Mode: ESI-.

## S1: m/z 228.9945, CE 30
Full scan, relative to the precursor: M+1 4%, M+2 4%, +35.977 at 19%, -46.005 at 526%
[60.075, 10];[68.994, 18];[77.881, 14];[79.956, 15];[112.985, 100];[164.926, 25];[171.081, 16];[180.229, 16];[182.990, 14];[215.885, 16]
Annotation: Ion formula probably C4H3F6O4-. Eluted at 15.1 min.

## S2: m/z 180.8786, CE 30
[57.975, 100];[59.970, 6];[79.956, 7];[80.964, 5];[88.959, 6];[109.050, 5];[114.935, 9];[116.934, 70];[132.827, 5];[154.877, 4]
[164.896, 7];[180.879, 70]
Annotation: Reads as inorganic or metal-containing ion. (p = 0.80). Eluted at 15.1 min.

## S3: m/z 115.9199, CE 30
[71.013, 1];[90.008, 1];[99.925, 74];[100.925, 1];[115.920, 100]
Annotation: Reads as inorganic or metal-containing ion. (p = 0.80). Eluted at 15.2 min.

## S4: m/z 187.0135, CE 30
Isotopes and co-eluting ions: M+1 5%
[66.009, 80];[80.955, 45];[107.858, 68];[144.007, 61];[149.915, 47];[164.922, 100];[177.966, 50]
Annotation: Reads as inorganic or metal-containing ion. (p = 0.65). Eluted at 15.2 min.

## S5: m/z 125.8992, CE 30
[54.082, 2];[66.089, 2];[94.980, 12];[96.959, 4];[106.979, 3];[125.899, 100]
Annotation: Reads as inorganic or metal-containing ion. (p = 0.65) The spectrum may be mixed. Eluted at 15.2 min.

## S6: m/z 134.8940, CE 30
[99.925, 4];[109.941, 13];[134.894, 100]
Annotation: Reads as inorganic or metal-containing ion. (p = 0.80). Eluted at 15.2 min.

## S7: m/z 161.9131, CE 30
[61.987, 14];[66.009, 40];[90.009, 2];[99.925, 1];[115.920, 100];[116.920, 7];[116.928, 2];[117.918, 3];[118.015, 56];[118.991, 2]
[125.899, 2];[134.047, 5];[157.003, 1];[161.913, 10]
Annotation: Reads as inorganic or metal-containing ion. (p = 0.80). Eluted at 15.3 min.

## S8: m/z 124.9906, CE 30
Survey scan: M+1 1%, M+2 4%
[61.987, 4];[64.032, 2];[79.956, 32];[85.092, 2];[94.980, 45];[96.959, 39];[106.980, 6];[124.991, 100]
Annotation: Reads as inorganic or metal-containing ion. (p = 0.80). Eluted at 15.3 min.

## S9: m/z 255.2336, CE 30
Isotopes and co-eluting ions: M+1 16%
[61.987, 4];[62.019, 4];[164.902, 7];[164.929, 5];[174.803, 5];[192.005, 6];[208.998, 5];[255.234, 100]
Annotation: Ion formula C16H31O2-; adduct and structure open. May be an in-source fragment. Eluted at 15.3 min.

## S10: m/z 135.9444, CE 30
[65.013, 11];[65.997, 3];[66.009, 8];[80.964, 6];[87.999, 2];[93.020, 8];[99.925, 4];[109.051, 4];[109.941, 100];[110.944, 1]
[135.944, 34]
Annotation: Reads as inorganic or metal-containing ion. This scan alone may not settle the call. (p = 0.71) The spectrum may be mixed. Eluted at 15.3 min.

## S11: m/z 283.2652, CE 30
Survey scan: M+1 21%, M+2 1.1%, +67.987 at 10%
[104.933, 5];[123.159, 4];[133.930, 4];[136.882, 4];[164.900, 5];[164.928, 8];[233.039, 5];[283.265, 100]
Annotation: Ion formula probably C18H35O2-. This scan alone may not settle the call. Eluted at 15.3 min.

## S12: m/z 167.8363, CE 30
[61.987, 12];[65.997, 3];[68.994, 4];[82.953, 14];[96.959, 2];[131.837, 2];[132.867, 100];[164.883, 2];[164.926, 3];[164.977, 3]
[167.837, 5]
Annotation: Reads as inorganic or metal-containing ion. (p = 0.80) The spectrum may be mixed. Eluted at 15.3 min.

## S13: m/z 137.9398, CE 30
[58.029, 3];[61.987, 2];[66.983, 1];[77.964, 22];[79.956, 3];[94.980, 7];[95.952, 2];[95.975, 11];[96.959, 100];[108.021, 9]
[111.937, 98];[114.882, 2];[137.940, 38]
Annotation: Reads as inorganic or metal-containing ion. (p = 0.80) The spectrum may be mixed. Eluted at 15.3 min.

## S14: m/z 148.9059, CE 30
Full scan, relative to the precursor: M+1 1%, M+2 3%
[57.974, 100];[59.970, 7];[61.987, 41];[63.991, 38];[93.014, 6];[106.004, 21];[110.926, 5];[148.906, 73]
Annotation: Reads as inorganic or metal-containing ion. (p = 0.80). Eluted at 15.3 min.

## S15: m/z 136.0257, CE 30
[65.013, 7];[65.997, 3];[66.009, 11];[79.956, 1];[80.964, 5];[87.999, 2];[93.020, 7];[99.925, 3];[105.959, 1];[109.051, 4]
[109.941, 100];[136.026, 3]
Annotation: C4H2N5O-; most likely C4H3N5O as [M-H]-. No structure assigned. The spectrum may be mixed. Eluted at 15.3 min.

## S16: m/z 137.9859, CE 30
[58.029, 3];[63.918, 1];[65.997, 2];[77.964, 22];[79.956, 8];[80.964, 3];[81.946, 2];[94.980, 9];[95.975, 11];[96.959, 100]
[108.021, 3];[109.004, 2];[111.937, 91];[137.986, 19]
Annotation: Reads as inorganic or metal-containing ion. (p = 0.80) The spectrum may be mixed. Eluted at 15.3 min.

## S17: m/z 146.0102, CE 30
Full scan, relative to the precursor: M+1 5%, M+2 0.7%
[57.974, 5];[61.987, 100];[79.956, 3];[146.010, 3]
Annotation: Reads as inorganic or metal-containing ion. This scan alone may not settle the call. (p = 0.78). Eluted at 15.3 min.

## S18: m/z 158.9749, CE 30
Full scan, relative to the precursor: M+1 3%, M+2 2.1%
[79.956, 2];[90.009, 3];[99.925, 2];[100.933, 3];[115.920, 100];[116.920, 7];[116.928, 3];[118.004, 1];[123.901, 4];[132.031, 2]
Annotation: Reads as inorganic or metal-containing ion. (p = 0.80). Eluted at 15.3 min.

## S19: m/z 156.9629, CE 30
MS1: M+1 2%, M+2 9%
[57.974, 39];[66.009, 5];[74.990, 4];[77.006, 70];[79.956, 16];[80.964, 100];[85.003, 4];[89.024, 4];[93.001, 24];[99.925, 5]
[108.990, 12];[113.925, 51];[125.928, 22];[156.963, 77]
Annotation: Reads as inorganic or metal-containing ion. (p = 0.80). Eluted at 15.3 min.

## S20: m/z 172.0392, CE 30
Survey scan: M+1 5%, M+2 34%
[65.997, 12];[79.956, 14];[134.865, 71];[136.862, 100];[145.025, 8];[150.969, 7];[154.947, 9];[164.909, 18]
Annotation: Reads as inorganic or metal-containing ion. (p = 0.80). Eluted at 15.3 min.

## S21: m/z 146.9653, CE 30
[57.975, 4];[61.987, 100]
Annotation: Reads as inorganic or metal-containing ion. This scan alone may not settle the call. (p = 0.76). Eluted at 15.4 min.

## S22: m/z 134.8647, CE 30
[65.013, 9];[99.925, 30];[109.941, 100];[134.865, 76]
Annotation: Reads as inorganic or metal-containing ion. (p = 0.80) The spectrum may be mixed. Eluted at 15.4 min.

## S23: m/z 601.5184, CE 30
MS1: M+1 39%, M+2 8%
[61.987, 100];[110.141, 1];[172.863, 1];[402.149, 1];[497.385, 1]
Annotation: Reads as inorganic or metal-containing ion. (p = 0.65). Eluted at 15.4 min.

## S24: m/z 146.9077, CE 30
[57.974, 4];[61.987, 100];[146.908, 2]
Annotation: Reads as inorganic or metal-containing ion. This scan alone may not settle the call. (p = 0.78) The spectrum may be mixed. Eluted at 15.4 min.

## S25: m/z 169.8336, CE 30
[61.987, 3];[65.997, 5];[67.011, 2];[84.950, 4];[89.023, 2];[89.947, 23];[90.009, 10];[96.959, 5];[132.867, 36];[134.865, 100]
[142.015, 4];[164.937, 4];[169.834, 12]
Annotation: Reads as inorganic or metal-containing ion. (p = 0.80) The spectrum may be mixed. Eluted at 15.4 min.

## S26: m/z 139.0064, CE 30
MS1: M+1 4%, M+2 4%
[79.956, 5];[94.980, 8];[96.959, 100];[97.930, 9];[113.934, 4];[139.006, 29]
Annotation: C3H7O4S-; most likely C3H8O4S as [M-H]-. No structure assigned. Eluted at 15.4 min.

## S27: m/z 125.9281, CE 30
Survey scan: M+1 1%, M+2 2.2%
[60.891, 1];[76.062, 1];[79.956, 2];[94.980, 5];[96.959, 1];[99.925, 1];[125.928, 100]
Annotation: Reads as inorganic or metal-containing ion. This scan alone may not settle the call. (p = 0.78). Eluted at 15.4 min.

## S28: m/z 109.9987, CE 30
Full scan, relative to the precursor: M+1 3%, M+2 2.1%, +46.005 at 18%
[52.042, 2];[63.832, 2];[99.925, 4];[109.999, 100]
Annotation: Reads as inorganic or metal-containing ion. This scan alone may not settle the call. (p = 0.78). Eluted at 15.4 min.

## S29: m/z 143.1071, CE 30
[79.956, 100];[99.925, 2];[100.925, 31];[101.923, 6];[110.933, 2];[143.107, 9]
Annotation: Reads as inorganic or metal-containing ion. (p = 0.80) The spectrum may be mixed. Eluted at 15.5 min.

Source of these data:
Organism or sample type: Homo sapiens
Acquired on: Thermo Q Exactive Orbitrap
Method: negative mode, reversed phase
Time: 24 h
Strain: 5637 bladder cancer cell line
Material: cultured cells
Sample metadata: treatment: Hypoxia plus glucose restriction; chromatography: Reversed phase; Acquity UPLC HSS T3 (150 x 2.1mm,1.8um)
Project: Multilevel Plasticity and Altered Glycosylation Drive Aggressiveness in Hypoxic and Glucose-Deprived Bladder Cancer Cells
